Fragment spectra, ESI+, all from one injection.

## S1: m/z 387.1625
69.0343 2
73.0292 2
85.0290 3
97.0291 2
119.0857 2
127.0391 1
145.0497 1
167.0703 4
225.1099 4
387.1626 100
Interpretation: Losses from the precursor: C6H10O5 to 225.1099. Peaks explained: 225.1099 C10H18NaO4+, 167.0703 C9H11O3+, 85.0290 C4H5O2+. Tentative composition C16H28NaO9+. Estimated probability 0.65. Collision energy 27.5.

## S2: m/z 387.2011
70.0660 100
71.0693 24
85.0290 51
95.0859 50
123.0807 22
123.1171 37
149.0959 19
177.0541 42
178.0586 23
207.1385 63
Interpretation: Losses from the precursor: C6H12O6 to 207.1385. Low-mass fragments fit 123.1171 C9H15+, 95.0859 C7H11+, 85.0290 C4H5O2+. No confident formula. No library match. Collision energy 27.5.

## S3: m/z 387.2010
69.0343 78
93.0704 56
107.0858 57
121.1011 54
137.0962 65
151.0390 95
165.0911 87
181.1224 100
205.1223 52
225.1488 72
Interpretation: Losses from the precursor: C6H10O5 to 225.1488. Assigned ions: 225.1488 C13H21O3+, 181.1224 C11H17O2+, 165.0911 C10H13O2+, 151.0390 C8H7O3+, 137.0962 C9H13O+, 69.0343 C4H5O+. Ion C19H31O8+, likely [M+H]+ of C19H30O8; structure open. Estimated probability 0.84. Collision energy 27.5.

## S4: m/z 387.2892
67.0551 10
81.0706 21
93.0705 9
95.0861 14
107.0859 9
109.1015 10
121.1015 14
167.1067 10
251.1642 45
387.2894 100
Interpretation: Fragments: 251.1642 C15H23O3+, 121.1015 C9H13+, 95.0861 C7H11+, 81.0706 C6H9+. Ion C25H39O3+, likely [M+H]+ of C25H38O3; structure open. Estimated probability 0.74. Collision energy 27.5.
Ranked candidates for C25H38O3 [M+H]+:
CC(C)CC(CC1=CCC2CC1C2(C)C)C1C(=O)C(C)(C)C(=O)C(C)(C)C1=O: 0.11
CC(C)CC1CC2(CC3CC(C2)C3(C)C)OC2=C1C(=O)C(C)(C)C(=O)C2(C)C: 0.07
C=CC1(CCC=C(C)C)CC(CC(C)C)C2=C(O1)C(C)(C)C(=O)C(C)(C)C2=O: 0.06
CC(C)=CCCC1=CCC2(C(=O)C(C)(C)C(=O)C(C)(C)C2=O)C(CC(C)C)C1: 0.04
CC(C)CC1C2=C(OC3(C)C=CC(C(C)C)CC13)C(C)(C)C(=O)C(C)(C)C2=O: 0.03
not listed: 0.69

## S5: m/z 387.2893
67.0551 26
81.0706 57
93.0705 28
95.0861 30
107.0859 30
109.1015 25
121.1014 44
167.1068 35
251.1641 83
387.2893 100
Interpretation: Fragment formulas: 251.1641 C15H23O3+, 167.1068 C10H15O2+, 121.1014 C9H13+, 81.0706 C6H9+. Ion C25H39O3+, likely [M+H]+ of C25H38O3; structure open. Estimated probability 0.74. Collision energy 27.5.
Ranked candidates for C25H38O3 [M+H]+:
CC(C)CC(CC1=CCC2CC1C2(C)C)C1C(=O)C(C)(C)C(=O)C(C)(C)C1=O: 0.11
CC(C)CC1CC2(CC3CC(C2)C3(C)C)OC2=C1C(=O)C(C)(C)C(=O)C2(C)C: 0.07
C=CC1(CCC=C(C)C)CC(CC(C)C)C2=C(O1)C(C)(C)C(=O)C(C)(C)C2=O: 0.06
CC(C)=CCCC1=CCC2(C(=O)C(C)(C)C(=O)C(C)(C)C2=O)C(CC(C)C)C1: 0.04
CC(C)CC1C2=C(OC3(C)C=CC(C(C)C)CC13)C(C)(C)C(=O)C(C)(C)C2=O: 0.03
not listed: 0.69

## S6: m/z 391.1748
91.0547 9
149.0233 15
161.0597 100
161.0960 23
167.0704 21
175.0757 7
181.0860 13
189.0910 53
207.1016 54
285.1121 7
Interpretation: Fragments: 207.1016 C12H15O3+, 161.0597 C10H9O2+. Ion C21H27O7+, likely [M+H]+ of C21H26O7; structure open. Estimated probability 0.81. Collision energy 27.5.

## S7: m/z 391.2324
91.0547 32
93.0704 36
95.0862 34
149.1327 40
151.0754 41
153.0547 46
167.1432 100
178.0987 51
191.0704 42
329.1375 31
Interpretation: Low-mass fragments fit 167.1432 C11H19O+, 153.0547 C8H9O3+, 149.1327 C11H17+. No confident formula. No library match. Collision energy 27.5.

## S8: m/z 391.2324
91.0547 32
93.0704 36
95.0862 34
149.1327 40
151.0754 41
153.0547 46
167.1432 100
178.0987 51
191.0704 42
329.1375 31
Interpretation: Low-mass fragments fit 167.1432 C11H19O+, 153.0547 C8H9O3+, 149.1327 C11H17+. No confident formula. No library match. Collision energy 27.5.

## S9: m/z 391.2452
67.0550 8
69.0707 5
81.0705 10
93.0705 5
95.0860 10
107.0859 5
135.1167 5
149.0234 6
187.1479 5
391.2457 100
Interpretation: Low-mass fragments fit 95.0860 C7H11+, 93.0705 C7H9+, 81.0705 C6H9+. No confident formula. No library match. Collision energy 27.5.

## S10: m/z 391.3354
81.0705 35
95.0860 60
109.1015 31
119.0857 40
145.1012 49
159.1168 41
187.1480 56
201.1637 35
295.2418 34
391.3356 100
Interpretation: Candidate ion formulas, none certain: C29H43+ 0.82. Assuming C29H43+: main product ions: 187.1480 C14H19+, 145.1012 C11H13+, 95.0860 C7H11+. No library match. Collision energy 27.5.

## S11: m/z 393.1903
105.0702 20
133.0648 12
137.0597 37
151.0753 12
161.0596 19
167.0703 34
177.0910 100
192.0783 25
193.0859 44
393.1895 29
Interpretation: Fragment formulas: 193.0859 C11H13O3+, 177.0910 C11H13O2+, 167.0703 C9H11O3+, 137.0597 C8H9O2+. Ion C21H29O7+, likely [M+H]+ of C21H28O7; structure open. Estimated probability 0.73. Collision energy 27.5.

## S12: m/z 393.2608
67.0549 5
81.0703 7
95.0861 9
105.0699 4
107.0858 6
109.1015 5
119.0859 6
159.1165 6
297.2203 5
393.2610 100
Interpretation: Low-mass fragments fit 107.0858 C8H11+, 95.0861 C7H11+, 81.0703 C6H9+. Candidate ion formulas, none certain: C21H38NaO5+ 0.09; C27H37S+ 0.08. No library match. Collision energy 27.5.

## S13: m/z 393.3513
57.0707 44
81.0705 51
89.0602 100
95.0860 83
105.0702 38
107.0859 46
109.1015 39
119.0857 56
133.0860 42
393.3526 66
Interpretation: Assigned ions: 119.0857 C9H11+, 95.0860 C7H11+. Tentative composition C29H45+. Estimated probability 0.74. Collision energy 27.5.

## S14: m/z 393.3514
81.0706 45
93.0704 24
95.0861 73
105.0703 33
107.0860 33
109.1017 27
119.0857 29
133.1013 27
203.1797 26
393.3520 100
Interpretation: Fragments: 133.1013 C10H13+, 119.0857 C9H11+, 107.0860 C8H11+, 105.0703 C8H9+, 95.0861 C7H11+, 81.0706 C6H9+. Tentative composition C29H45+. Estimated probability 0.74. Collision energy 27.5.

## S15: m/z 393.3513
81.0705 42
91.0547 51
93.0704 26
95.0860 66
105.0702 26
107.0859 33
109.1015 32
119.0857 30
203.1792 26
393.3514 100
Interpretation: Assigned ions: 95.0860 C7H11+, 91.0547 C7H7+. Tentative composition C29H45+. Estimated probability 0.74. Collision energy 27.5.

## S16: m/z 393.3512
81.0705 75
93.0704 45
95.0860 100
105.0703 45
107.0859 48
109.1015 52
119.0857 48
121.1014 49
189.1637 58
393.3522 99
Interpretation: Tentative composition C29H45+. Estimated probability 0.69. Collision energy 27.5.

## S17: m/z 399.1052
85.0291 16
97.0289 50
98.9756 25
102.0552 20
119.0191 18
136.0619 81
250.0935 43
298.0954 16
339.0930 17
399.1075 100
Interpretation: Low-mass fragments fit 136.0619 C5H6N5+, 102.0552 C4H8NO2+, 97.0289 C5H5O2+. Often a marker: 136.0619 (protonated adenine); isomers are possible. No confident formula. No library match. Collision energy 27.5.

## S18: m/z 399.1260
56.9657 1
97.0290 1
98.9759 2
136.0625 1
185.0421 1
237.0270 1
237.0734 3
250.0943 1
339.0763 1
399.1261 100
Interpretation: Losses from the precursor: C6H10O5 to 237.0734. Fragment formulas: 237.0734 C10H14NaO5+, 185.0421 C6H10NaO5+, 97.0290 C5H5O2+. [M+Na]+ of C16H24O10; a weak lead is loganic acid, CC1C(O)CC2C(C(=O)O)=COC(OC3OC(CO)C(O)C(O)C3O)C21 or something close to it. Collision energy 27.5.

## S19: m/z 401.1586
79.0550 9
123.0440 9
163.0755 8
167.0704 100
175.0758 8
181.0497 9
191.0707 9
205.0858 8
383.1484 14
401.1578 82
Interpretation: Losses from the precursor: H2O to 383.1484. Assigned ions: 383.1484 C22H23O6+, 191.0707 C11H11O3+, 167.0704 C9H11O3+. Tentative composition C22H25O7+. Estimated probability 0.69. Collision energy 27.5.
Ranked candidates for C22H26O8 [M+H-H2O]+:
syringaresinol, COc1cc(C2OCC3C(c4cc(OC)c(O)c(OC)c4)OCC23)cc(OC)c1O: 0.25
not listed: 0.75

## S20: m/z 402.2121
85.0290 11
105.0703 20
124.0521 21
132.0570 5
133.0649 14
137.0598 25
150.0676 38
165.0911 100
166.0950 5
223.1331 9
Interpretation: Fragments: 165.0911 C10H13O2+, 137.0598 C8H9O2+, 133.0649 C9H9O+, 105.0703 C8H9+. Ion C19H32NO8+, likely [M+NH4]+ of C19H28O8; structure open. Estimated probability 0.81. Collision energy 27.5.

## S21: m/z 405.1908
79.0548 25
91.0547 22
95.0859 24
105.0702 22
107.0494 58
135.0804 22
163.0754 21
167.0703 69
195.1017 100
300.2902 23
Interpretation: Low-mass fragments fit 107.0494 C7H7O+, 95.0859 C7H11+, 79.0548 C6H7+. No confident formula. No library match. Collision energy 27.5.

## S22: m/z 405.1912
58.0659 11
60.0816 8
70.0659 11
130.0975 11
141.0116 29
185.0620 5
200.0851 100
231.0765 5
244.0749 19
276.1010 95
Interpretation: Low-mass fragments fit 130.0975 C5H12N3O+. Candidate ion formulas, none certain: C15H29N6O5S+ 0.13. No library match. Collision energy 27.5.

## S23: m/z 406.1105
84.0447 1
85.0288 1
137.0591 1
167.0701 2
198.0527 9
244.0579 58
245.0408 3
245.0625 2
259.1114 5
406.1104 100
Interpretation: Losses from the precursor: C6H10O5 to 244.0579. Assigned ions: 244.0579 C11H11NNaO4+, 198.0527 C10H9NNaO2+. Ion C17H21NNaO9+, likely [M+Na]+ of C17H21NO9; structure open. Estimated probability 0.84. Collision energy 27.5.

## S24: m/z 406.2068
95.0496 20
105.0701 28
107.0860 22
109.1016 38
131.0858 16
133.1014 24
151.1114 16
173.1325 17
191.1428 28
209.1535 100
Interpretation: Main product ions: 209.1535 C13H21O2+, 109.1016 C8H13+. Tentative composition C18H32NO9+. Estimated probability 0.84. Collision energy 27.5.

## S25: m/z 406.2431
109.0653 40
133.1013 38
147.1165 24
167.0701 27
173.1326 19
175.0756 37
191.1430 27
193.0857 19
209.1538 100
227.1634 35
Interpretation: Main product ions: 209.1538 C13H21O2+, 109.0653 C7H9O+. Ion C19H36NO8+, likely [M+NH4]+ of C19H32O8; structure open. Estimated probability 0.90. Collision energy 27.5.

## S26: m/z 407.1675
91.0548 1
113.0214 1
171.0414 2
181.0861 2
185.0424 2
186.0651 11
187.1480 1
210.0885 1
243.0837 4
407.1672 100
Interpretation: Assigned ions: 243.0837 C9H16NaO6+, 185.0424 C6H10NaO5+, 181.0861 C10H13O3+, 171.0414 C9H8NaO2+. Tentative composition C19H28NaO8+. Estimated probability 0.61. Collision energy 27.5.

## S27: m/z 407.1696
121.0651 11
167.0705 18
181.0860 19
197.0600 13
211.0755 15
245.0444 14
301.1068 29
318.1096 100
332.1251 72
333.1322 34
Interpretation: Peaks explained: 301.1068 C17H17O5+, 181.0860 C10H13O3+. Ion C21H27O8+, likely [M+H]+ of C21H26O8; structure open. Estimated probability 0.74. Collision energy 27.5.

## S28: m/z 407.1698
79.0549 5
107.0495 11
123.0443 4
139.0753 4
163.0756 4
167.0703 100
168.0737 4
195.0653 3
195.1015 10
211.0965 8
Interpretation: Assigned ions: 195.1015 C11H15O3+, 167.0703 C9H11O3+, 107.0495 C7H7O+. Ion C21H27O8+, likely [M+H]+ of C21H26O8; structure open. Estimated probability 0.78. Collision energy 27.5.

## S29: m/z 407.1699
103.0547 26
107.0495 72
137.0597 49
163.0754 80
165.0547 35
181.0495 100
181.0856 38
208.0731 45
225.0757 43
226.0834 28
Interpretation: Peaks explained: 181.0495 C9H9O4+, 163.0754 C10H11O2+. [M+H]+ of C21H26O8; a weak lead is COc1cc(CCCO)ccc1OC(CO)C(=O)c1cc(OC)c(O)c(OC)c1 or something close to it. Estimated probability 0.51. Collision energy 27.5.
Ranked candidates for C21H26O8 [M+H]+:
COc1cc(CCCO)ccc1OC(CO)C(=O)c1cc(OC)c(O)c(OC)c1: 0.38
not listed: 0.62

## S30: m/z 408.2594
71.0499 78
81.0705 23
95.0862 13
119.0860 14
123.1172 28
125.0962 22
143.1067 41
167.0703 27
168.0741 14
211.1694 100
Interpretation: Assigned ions: 211.1694 C13H23O2+, 167.0703 C9H11O3+, 143.1067 C8H15O2+, 123.1172 C9H15+, 81.0705 C6H9+, 71.0499 C4H7O+. Ion C19H38NO8+, likely [M+NH4]+ of C19H34O8; structure open. Estimated probability 0.78. Collision energy 27.5.
Ranked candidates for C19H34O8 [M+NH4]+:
CC1CCC2(CC(C)(C)C(OC3OC(CO)C(O)C(O)C3O)CC2(C)O)O1: 0.04
CC(O)CCC1C2(C)COC1(C)CC(OC1OC(CO)C(O)C(O)C1O)C2: 0.04
CC(O)C=CC1C(C)C(OC2OC(CO)C(O)C(O)C2O)C(O)CC1(C)C: 0.04
not listed: 0.88

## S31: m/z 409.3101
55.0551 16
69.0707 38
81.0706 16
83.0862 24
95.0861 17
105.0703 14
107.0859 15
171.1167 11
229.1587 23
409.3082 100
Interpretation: Main product ions: 83.0862 C6H11+, 69.0707 C5H9+. Tentative composition C28H41O2+. Estimated probability 0.50. Collision energy 27.5.

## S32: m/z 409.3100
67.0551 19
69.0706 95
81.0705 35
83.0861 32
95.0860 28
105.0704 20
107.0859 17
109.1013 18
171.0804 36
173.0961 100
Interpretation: Fragment formulas: 173.0961 C12H13O+, 171.0804 C12H11O+, 81.0705 C6H9+, 69.0706 C5H9+. Tentative composition C28H41O2+. Estimated probability 0.59. Collision energy 27.5.

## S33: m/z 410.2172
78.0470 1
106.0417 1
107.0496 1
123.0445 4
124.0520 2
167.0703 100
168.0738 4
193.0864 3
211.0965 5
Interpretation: Fragments: 211.0965 C11H15O4+, 167.0703 C9H11O3+. Ion C21H32NO7+, likely [M+NH4]+ of C21H28O7; structure open. Estimated probability 0.90. Collision energy 27.5.

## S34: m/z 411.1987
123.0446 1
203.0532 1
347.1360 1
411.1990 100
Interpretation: Assigned ions: 203.0532 C6H12NaO6+, 123.0446 C7H7O2+. Ion C19H32NaO8+, likely [M+Na]+ of C19H32O8; structure open. Estimated probability 0.72. Collision energy 27.5.
Ranked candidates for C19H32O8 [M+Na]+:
Dihydroroseoside, CC(C=CC1(O)C(C)CC(=O)CC1(C)C)OC1OC(CO)C(O)C(O)C1O: 0.42
not listed: 0.58

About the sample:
Source given for the study: Callistemon rigidus
Acquired on: Q Exactive
Data set: Reference metabolome of Callistemon rigidus, several tissues, redundant spectra removed
